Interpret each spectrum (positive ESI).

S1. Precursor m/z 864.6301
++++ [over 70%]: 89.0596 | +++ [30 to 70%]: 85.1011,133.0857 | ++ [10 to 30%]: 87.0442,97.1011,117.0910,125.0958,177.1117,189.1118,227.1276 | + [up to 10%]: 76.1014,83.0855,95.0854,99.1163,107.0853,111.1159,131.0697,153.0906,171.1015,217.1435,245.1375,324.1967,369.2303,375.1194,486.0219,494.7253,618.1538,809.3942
Small ions: 171.1015 C9H15O3+, 133.0857 C6H13O3+, 117.0910 C6H13O2+, 97.1011 C7H13+, 95.0854 C7H11+, 89.0596 C4H9O2+, 87.0442 C4H7O2+, 85.1011 C6H13+, 83.0855 C6H11+. Commonly read as 133.0857 (polyethylene glycol unit), 89.0596 (polyethylene glycol unit), though other structures fit. No formula scored well. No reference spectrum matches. RT = 6.4 min

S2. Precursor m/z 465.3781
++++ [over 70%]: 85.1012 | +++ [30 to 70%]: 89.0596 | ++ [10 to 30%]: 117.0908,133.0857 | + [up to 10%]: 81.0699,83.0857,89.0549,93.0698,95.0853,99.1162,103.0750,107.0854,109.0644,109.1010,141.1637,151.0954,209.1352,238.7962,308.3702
Likely formula C25H52O7 ([M+H]+, ion C25H53O7+). Class: Organooxygen compounds. This scan alone may not settle the call. RT = 6.9 min.
Assigned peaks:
151.0954: C6H15O4+
141.1637: C10H21+
117.0908: C6H13O2+
109.1010: C8H13+
109.0644: C7H9O+
107.0854: C8H11+
103.0750: C5H11O2+
99.1162: C7H15+
95.0853: C7H11+
93.0698: C7H9+
85.1012: C6H13+
83.0857: C6H11+
81.0699: C6H9+
Candidates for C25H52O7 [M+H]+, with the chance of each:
CCCCCCCCCCCCCOCCOCCOCCOCCOCCOCCO, p=0.30
CC(C)CCCCCCCCCCOCCOCCOCCOCCOCCOCCO, p=0.04
something else, p=0.66

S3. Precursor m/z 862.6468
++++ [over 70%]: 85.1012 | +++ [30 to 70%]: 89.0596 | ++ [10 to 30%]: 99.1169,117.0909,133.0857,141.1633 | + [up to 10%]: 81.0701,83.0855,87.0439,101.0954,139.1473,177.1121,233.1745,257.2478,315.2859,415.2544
Likely formula C43H88O15 ([M+NH4]+, ion C43H92NO15+). Class: Organooxygen compounds. RT = 7.3 min.
Assigned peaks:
415.2544: C18H39O10+
257.2478: C16H33O2+
177.1121: C8H17O4+
141.1633: C10H21+
133.0857: C6H13O3+
117.0909: C6H13O2+
101.0954: C6H13O+
99.1169: C7H15+
89.0596: C4H9O2+
87.0439: C4H7O2+
85.1012: C6H13+
83.0855: C6H11+
Candidates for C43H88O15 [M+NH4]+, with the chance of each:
CCCCCCCCCCOCC(C)OCC(C)OCC(C)OCC(C)OCC(C)OCCOCCOCCOCCOCCOCCOCCOCCOCCO (in silico), p=0.22
something else, p=0.78

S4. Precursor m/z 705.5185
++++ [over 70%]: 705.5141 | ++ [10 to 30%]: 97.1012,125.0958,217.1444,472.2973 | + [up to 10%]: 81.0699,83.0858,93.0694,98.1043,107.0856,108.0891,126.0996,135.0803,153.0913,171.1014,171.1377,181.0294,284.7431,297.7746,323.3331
Small ions: 171.1377 C10H19O2+, 171.1014 C9H15O3+, 153.0913 C9H13O2+, 107.0856 C8H11+, 97.1012 C7H13+, 93.0694 C7H9+, 83.0858 C6H11+, 81.0699 C6H9+. No formula scored well. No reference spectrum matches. RT = 7.7 min

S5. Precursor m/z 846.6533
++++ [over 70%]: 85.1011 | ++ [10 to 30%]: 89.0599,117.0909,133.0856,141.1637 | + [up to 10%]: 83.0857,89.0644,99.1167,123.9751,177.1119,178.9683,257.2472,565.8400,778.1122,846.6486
Ion formula probably C43H92NO14+. RT = 7.8 min.
Assigned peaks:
846.6486: C43H92NO14+ precursor
257.2472: C16H33O2+
177.1119: C8H17O4+
141.1637: C10H21+
133.0856: C6H13O3+
117.0909: C6H13O2+
99.1167: C7H15+
89.0599: C4H9O2+
85.1011: C6H13+
83.0857: C6H11+
Candidates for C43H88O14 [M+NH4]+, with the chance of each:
CCCCCCCCCCOCC(C)OCC(C)OCC(C)OCC(C)OCC(C)OCC(C)OCC(C)OCCOCCOCCOCCOCCOCCO (in silico), p=0.16
something else, p=0.84

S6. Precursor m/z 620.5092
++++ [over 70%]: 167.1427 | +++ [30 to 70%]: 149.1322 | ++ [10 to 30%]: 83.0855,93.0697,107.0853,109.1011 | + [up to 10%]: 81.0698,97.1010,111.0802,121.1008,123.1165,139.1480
Ranked ion formulas (unconfirmed): C34H70NO8+, score 0.85. Assuming C34H70NO8+: assigned ions: 167.1427 C11H19O+, 149.1322 C11H17+, 139.1480 C10H19+, 123.1165 C9H15+, 121.1008 C9H13+, 109.1011 C8H13+, 107.0853 C8H11+, 93.0697 C7H9+, 83.0855 C6H11+, 81.0698 C6H9+. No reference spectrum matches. RT = 8.6 min

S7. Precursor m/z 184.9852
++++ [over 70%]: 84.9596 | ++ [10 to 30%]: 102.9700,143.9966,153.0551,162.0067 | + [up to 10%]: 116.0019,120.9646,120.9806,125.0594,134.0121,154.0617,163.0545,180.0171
Reads as inorganic or metal-containing ion. This scan alone may not settle the call. RT = 9.9 min

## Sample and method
Organism listed for the study: Homo sapiens
Mass spectrometer: Q Exactive
Extract: ethanol
Setting: house
Material: surface swab
Study: Homechem LCMS data
Repository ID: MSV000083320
